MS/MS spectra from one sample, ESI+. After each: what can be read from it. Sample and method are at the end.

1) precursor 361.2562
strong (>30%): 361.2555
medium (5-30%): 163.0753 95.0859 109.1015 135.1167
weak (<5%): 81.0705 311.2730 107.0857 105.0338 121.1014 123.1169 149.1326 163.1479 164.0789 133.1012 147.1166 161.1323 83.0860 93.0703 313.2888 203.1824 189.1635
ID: Low-mass fragments fit 163.1479 C12H19+, 161.1323 C12H17+, 149.1326 C11H17+, 147.1166 C11H15+, 135.1167 C10H15+, 123.1169 C9H15+, 109.1015 C8H13+, 107.0857 C8H11+, 95.0859 C7H11+, 93.0703 C7H9+, 83.0860 C6H11+, 81.0705 C6H9+. No formula scored well. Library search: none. tR 349 s.

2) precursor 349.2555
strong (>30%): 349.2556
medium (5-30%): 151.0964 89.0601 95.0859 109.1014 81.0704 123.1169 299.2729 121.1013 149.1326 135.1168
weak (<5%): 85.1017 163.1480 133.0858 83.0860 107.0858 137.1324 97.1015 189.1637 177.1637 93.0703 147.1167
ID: Low-mass fragments fit 163.1480 C12H19+, 149.1326 C11H17+, 147.1167 C11H15+, 137.1324 C10H17+, 135.1168 C10H15+, 123.1169 C9H15+, 109.1014 C8H13+, 107.0858 C8H11+, 97.1015 C7H13+, 95.0859 C7H11+, 93.0703 C7H9+, 89.0601 C4H9O2+, 85.1017 C6H13+, 83.0860 C6H11+, 81.0704 C6H9+. Often a marker: 89.0601 (polyethylene glycol unit); isomers are possible. No formula scored well. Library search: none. tR 348 s.

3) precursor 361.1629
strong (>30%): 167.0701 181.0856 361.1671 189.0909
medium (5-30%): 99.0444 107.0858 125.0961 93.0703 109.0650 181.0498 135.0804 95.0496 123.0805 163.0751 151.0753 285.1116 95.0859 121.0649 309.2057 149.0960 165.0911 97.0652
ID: Low-mass fragments fit 121.0649 C8H9O+, 109.0650 C7H9O+, 107.0858 C8H11+, 99.0444 C5H7O2+, 97.0652 C6H9O+, 95.0859 C7H11+, 95.0496 C6H7O+, 93.0703 C7H9+. Candidate ion formulas, none certain: C20H25O6+ (score 0.35, explains 96%). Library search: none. tR 183 s.

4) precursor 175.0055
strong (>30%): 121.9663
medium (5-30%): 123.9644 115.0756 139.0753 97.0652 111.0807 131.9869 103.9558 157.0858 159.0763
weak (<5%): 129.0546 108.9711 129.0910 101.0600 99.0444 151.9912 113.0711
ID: Candidate ion formulas, none certain: C6H7O4S+ (score 0.16, explains 30%). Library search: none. tR 35 s.

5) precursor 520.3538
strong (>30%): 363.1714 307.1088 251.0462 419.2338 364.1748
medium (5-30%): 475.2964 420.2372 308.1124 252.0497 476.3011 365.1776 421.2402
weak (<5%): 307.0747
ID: [M+NH4]+ of C30H47O4P; best candidate, uncertain: bis(2,4-ditert-butylphenyl) ethyl phosphate, CCOP(=O)(Oc1ccc(C(C)(C)C)cc1C(C)(C)C)Oc1ccc(C(C)(C)C)cc1C(C)(C)C. (p = 0.67). tR 387 s.
Ranked candidates for C30H47O4P [M+NH4]+: bis(2,4-ditert-butylphenyl) ethyl phosphate, CCOP(=O)(Oc1ccc(C(C)(C)C)cc1C(C)(C)C)Oc1ccc(C(C)(C)C)cc1C(C)(C)C, p=0.67; other, p=0.33
Peak formulas, by exact mass: 251.0462 C12H12O4P+; 307.1088 C16H20O4P+; 363.1714 C20H28O4P+; 419.2338 C24H36O4P+; 475.2964 C28H44O4P+ (loss of C2H7N)

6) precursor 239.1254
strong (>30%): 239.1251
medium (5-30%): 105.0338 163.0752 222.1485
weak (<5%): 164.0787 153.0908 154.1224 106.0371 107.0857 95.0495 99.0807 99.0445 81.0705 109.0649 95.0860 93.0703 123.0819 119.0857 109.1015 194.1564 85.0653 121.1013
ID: Composition C11H20NaO4+; not identified further. This ion alone may not settle the call. tR 241 s.

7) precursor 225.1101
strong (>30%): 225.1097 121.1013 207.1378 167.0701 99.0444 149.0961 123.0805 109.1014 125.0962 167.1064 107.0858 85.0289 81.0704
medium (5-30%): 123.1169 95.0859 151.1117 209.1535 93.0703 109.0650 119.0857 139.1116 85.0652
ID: Ion C10H18NaO4+, likely [M+Na]+ of C10H18O4; structure open. This ion alone may not settle the call. (p = 0.86). tR 216 s.
Peak formulas, by exact mass: 81.0704 C6H9+; 85.0289 C4H5O2+; 85.0652 C5H9O+; 93.0703 C7H9+; 95.0859 C7H11+; 99.0444 C5H7O2+; 107.0858 C8H11+; 109.0650 C7H9O+; 109.1014 C8H13+; 119.0857 C9H11+; 123.1169 C9H15+; 139.1116 C9H15O+ (loss of CH3NaO3); 151.1117 C10H15O+ (loss of H3NaO3); 167.1064 C10H15O2+ (loss of H3NaO2); 225.1097 C10H18NaO4+ (precursor)

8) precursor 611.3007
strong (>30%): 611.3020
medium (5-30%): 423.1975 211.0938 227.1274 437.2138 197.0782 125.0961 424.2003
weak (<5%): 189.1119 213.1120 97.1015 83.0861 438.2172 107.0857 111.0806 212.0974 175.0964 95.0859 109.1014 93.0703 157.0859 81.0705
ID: Ion formula probably C29H48NaO12+. tR 286 s.
Peak formulas, by exact mass: 81.0705 C6H9+; 83.0861 C6H11+; 93.0703 C7H9+; 95.0859 C7H11+; 97.1015 C7H13+; 107.0857 C8H11+; 109.1014 C8H13+; 111.0806 C7H11O+; 157.0859 C8H13O3+; 175.0964 C8H15O4+; 189.1119 C9H17O4+; 197.0782 C8H14NaO4+; 211.0938 C9H16NaO4+; 213.1120 C11H17O4+; 227.1274 C12H19O4+; 423.1975 C20H32NaO8+; 437.2138 C21H34NaO8+; 611.3020 C29H48NaO12+ (precursor)

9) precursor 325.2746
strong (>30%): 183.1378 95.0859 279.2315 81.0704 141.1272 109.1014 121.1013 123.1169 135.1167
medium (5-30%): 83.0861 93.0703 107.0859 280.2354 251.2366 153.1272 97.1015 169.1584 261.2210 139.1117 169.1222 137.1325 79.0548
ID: Ion C20H37O3+, likely [M+H]+ of C20H36O3; structure open. Class: Fatty Acyls. (p = 0.84). tR 346 s.
Peak formulas, by exact mass: 79.0548 C6H7+; 81.0704 C6H9+; 83.0861 C6H11+; 93.0703 C7H9+; 95.0859 C7H11+; 97.1015 C7H13+; 107.0859 C8H11+; 109.1014 C8H13+; 123.1169 C9H15+; 135.1167 C10H15+; 137.1325 C10H17+; 139.1117 C9H15O+; 141.1272 C9H17O+; 153.1272 C10H17O+; 169.1222 C10H17O2+; 169.1584 C11H21O+; 183.1378 C11H19O2+; 251.2366 C17H31O+ (loss of C3H6O2); 261.2210 C18H29O+ (loss of C2H8O2); 279.2315 C18H31O2+ (loss of C2H6O)

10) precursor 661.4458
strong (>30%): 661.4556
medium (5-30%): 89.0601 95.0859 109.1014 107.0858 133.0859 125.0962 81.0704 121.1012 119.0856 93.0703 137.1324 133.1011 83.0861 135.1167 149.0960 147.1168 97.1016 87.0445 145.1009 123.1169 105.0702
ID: Low-mass fragments fit 147.1168 C11H15+, 145.1009 C11H13+, 137.1324 C10H17+, 135.1167 C10H15+, 123.1169 C9H15+, 119.0856 C9H11+, 109.1014 C8H13+, 107.0858 C8H11+, 105.0702 C8H9+, 97.1016 C7H13+, 95.0859 C7H11+, 93.0703 C7H9+, 89.0601 C4H9O2+, 87.0445 C4H7O2+, 83.0861 C6H11+, 81.0704 C6H9+. Often a marker: 89.0601 (polyethylene glycol unit); isomers are possible. No formula scored well. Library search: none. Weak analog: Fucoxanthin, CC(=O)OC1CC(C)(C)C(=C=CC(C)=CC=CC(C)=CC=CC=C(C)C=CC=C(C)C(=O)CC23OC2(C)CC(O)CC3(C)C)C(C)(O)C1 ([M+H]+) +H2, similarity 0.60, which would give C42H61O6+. tR 325 s.

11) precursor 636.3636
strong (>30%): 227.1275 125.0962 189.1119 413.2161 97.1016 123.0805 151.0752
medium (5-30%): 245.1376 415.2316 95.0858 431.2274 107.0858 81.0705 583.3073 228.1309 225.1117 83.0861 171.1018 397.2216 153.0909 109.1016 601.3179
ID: Low-mass fragments fit 171.1018 C9H15O3+, 109.1016 C8H13+, 107.0858 C8H11+, 97.1016 C7H13+, 95.0858 C7H11+, 83.0861 C6H11+, 81.0705 C6H9+. No formula scored well. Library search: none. tR 267 s.

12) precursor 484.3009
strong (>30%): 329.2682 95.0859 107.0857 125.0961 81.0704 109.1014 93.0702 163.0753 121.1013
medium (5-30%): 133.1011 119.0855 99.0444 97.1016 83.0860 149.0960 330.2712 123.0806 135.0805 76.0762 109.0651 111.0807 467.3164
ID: Low-mass fragments fit 119.0855 C9H11+, 111.0807 C7H11O+, 109.1014 C8H13+, 109.0651 C7H9O+, 107.0857 C8H11+, 99.0444 C5H7O2+, 97.1016 C7H13+, 95.0859 C7H11+, 93.0702 C7H9+, 83.0860 C6H11+, 81.0704 C6H9+, 76.0762 C3H10NO+. Candidate ion formulas, none certain: C24H42N3O7+ (score 0.26, explains 96%). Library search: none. tR 298 s.

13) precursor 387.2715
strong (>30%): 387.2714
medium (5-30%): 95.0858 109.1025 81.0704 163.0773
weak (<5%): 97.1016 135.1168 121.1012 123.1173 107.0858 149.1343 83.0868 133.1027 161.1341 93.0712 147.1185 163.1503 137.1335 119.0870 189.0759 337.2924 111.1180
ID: Low-mass fragments fit 135.1168 C10H15+, 123.1173 C9H15+, 107.0858 C8H11+, 97.1016 C7H13+, 95.0858 C7H11+, 81.0704 C6H9+. No formula scored well. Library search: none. tR 356 s.

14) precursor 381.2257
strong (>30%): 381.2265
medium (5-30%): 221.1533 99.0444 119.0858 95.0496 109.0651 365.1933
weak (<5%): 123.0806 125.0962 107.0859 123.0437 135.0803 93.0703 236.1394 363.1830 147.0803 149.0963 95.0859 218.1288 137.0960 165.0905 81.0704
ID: Ion formula probably C21H33O6+. (p = 0.74). tR 181 s.
Peak formulas, by exact mass: 81.0704 C6H9+; 93.0703 C7H9+; 95.0496 C6H7O+; 95.0859 C7H11+; 99.0444 C5H7O2+; 107.0859 C8H11+; 109.0651 C7H9O+; 119.0858 C9H11+; 123.0437 C7H7O2+; 137.0960 C9H13O+; 147.0803 C10H11O+; 165.0905 C10H13O2+; 221.1533 C14H21O2+; 381.2265 C21H33O6+ (precursor)

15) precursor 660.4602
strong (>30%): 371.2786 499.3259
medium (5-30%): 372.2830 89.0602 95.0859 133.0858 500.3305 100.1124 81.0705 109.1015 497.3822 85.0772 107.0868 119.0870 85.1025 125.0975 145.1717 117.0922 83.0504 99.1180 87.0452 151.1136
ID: Ion formula probably C35H67NO8P+. (p = 0.58). tR 360 s.
Ranked candidates for C35H63O8P [M+NH4]+: CCCC=CCC=CCCCCCCCC(=O)OC(COC(=O)CCCCCCCC=CCCCCC)COP(=O)(O)OC, p=0.07; CCC=CCC=CCC=CCCCCCC(=O)OC(COC(=O)CCCCCCCCCCCCCC)COP(=O)(O)OC, p=0.07; other, p=0.86
Peak formulas, by exact mass: 81.0705 C6H9+; 95.0859 C7H11+; 109.1015 C8H13+; 371.2786 C21H39O5+

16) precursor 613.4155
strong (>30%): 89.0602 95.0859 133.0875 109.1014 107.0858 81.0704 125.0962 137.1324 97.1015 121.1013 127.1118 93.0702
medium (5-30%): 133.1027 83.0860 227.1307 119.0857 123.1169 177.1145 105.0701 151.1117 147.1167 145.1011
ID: Low-mass fragments fit 147.1167 C11H15+, 145.1011 C11H13+, 137.1324 C10H17+, 127.1118 C8H15O+, 123.1169 C9H15+, 119.0857 C9H11+, 109.1014 C8H13+, 107.0858 C8H11+, 105.0701 C8H9+, 97.1015 C7H13+, 95.0859 C7H11+, 93.0702 C7H9+, 89.0602 C4H9O2+, 83.0860 C6H11+, 81.0704 C6H9+. Often a marker: 89.0602 (polyethylene glycol unit); isomers are possible. No formula scored well. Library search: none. tR 325 s.

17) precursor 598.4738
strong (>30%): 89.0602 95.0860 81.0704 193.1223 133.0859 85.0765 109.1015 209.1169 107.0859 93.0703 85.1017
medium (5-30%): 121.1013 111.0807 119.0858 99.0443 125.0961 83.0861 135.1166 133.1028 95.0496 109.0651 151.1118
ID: Low-mass fragments fit 135.1166 C10H15+, 119.0858 C9H11+, 111.0807 C7H11O+, 109.1015 C8H13+, 109.0651 C7H9O+, 107.0859 C8H11+, 99.0443 C5H7O2+, 95.0860 C7H11+, 95.0496 C6H7O+, 93.0703 C7H9+, 89.0602 C4H9O2+, 85.1017 C6H13+, 85.0765 C4H9N2+, 83.0861 C6H11+, 81.0704 C6H9+. Often a marker: 89.0602 (polyethylene glycol unit); isomers are possible. No formula scored well. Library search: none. tR 351 s.

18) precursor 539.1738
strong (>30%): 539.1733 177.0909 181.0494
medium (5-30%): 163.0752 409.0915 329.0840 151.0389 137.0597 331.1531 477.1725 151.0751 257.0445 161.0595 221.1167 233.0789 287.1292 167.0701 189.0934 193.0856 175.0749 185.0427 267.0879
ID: Ion C25H31O13+, likely [M+H]+ of C25H30O13; structure open. Class: Tannins. This scan alone may not settle the call. (p = 0.84). tR 162 s.
Ranked candidates for C25H30O13 [M+H]+: COc1cc(C(=O)CCO)ccc1OC1OC(COC(=O)c2cc(OC)c(O)c(OC)c2)C(O)C(O)C1O (in silico), p=0.08; COc1cc(C(=O)CCOC2OC(COC(=O)c3cc(OC)c(O)c(OC)c3)C(O)C(O)C2O)ccc1O (in silico), p=0.03; other, p=0.89
Peak formulas, by exact mass: 137.0597 C8H9O2+; 151.0389 C8H7O3+; 151.0751 C9H11O2+; 161.0595 C10H9O2+; 163.0752 C10H11O2+; 167.0701 C9H11O3+; 175.0749 C11H11O2+; 177.0909 C11H13O2+; 181.0494 C9H9O4+; 193.0856 C11H13O3+; 221.1167 C13H17O3+; 257.0445 C14H9O5+; 267.0879 C13H15O6+; 287.1292 C17H19O4+; 331.1531 C19H23O5+; 409.0915 C22H17O8+; 539.1733 C25H31O13+ (precursor)

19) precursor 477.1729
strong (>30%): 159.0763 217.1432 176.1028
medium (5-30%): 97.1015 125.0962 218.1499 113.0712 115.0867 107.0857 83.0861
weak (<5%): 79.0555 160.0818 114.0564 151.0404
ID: Low-mass fragments fit 159.0763 C6H11N2O3+, 115.0867 C5H11N2O+, 113.0712 C5H9N2O+, 107.0857 C8H11+, 97.1015 C7H13+, 83.0861 C6H11+. Candidate ion formulas, none certain: C20H25N6O8+ (score 0.10, explains 87%). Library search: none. tR 86 s.

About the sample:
Source given for the study: drinking fountain
MS platform: Q Exactive
Preparation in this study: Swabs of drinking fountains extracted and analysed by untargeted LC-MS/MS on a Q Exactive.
Material: drinking fountain swab
Setting: public drinking fountain
Title: Wide MS Course Human Habitat Group 5
Accession: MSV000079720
